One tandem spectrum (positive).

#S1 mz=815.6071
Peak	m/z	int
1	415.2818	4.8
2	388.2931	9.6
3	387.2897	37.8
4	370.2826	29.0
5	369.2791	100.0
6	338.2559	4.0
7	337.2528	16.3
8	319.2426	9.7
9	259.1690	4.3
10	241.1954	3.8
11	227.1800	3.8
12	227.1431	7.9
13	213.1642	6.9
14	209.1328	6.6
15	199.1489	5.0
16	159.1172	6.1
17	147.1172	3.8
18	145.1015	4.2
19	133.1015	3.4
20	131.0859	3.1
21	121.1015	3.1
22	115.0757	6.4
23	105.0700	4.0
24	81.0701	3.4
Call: Low-mass fragments fit 159.1172 C12H15+, 115.0757 C6H11O2+. Formula: undetermined. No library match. It comes off at 4.9 min.

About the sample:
Organism or sample type: Homo sapiens
Mass spectrometer: Q Exactive
Study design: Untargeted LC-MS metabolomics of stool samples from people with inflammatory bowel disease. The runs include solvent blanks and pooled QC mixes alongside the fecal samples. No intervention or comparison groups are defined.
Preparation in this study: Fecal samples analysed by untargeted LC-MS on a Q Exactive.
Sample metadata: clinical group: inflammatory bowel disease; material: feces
Data set: IBD Stool Samples Metabolomics
Accession: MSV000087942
